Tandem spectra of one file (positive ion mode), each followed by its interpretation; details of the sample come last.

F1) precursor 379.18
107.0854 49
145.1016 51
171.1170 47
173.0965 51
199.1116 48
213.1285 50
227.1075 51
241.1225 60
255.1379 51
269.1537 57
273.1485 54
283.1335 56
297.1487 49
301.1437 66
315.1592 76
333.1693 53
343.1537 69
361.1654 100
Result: Likely calcium adduct ion: CaC16H34NO4Cl+. It comes off at 424 s.

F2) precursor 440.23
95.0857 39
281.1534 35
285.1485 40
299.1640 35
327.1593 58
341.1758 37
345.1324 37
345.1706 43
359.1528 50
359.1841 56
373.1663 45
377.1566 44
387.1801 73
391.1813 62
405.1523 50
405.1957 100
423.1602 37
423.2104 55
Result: Fragments with one fitting formula: 95.0857 C7H11+. No confident formula. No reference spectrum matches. It comes off at 423 s.

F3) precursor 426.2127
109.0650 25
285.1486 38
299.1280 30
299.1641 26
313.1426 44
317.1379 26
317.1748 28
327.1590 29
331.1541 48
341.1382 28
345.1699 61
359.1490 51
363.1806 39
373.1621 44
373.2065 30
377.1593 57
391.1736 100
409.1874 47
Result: Fragments with one fitting formula: 109.0650 C7H9O+. No confident formula. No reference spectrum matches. It comes off at 427 s.

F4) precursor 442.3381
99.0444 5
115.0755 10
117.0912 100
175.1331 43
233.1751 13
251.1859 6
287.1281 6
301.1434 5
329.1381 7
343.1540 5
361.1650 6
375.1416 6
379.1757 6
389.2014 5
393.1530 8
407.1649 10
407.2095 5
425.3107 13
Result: Fragments with one fitting formula: 117.0912 C6H13O2+, 115.0755 C6H11O2+, 99.0444 C5H7O2+. No confident formula. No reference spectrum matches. It comes off at 420 s.

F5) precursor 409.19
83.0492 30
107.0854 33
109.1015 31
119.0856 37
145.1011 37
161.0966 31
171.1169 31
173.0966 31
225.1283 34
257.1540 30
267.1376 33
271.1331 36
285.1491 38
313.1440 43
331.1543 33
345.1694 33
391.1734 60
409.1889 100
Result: Likely calcium adduct ion: CaC18H31N3O5+. A better scan would help confirm this. It comes off at 424 s.

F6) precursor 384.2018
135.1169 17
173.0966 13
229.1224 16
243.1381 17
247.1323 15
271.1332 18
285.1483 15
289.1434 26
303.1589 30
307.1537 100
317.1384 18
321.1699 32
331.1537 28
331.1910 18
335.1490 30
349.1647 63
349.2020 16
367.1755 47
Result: Fragments with one fitting formula: 135.1169 C10H15+. No confident formula. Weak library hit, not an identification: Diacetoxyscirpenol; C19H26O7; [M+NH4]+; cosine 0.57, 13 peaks. It comes off at 420 s.

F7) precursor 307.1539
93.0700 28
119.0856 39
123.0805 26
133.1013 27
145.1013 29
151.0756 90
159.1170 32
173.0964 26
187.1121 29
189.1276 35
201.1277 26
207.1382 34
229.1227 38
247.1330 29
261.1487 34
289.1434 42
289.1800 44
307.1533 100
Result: Fragments with one fitting formula: 159.1170 C12H15+, 151.0756 C9H11O2+, 145.1013 C11H13+, 133.1013 C10H13+, 123.0805 C8H11O+, 119.0856 C9H11+, 93.0700 C7H9+. No confident formula. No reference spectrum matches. It comes off at 422 s.

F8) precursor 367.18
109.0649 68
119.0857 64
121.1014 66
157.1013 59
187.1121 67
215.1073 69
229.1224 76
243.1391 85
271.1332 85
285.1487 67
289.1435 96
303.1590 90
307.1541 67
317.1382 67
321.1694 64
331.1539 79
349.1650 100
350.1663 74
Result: Likely calcium adduct ion: CaC18H31O5+. It comes off at 420 s.

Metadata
Source given for the study: environmental samples
MS platform: Q Exactive
Material: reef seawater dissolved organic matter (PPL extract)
Setting: coral reef, Moorea
Extract: solid-phase extraction (PPL)
Title: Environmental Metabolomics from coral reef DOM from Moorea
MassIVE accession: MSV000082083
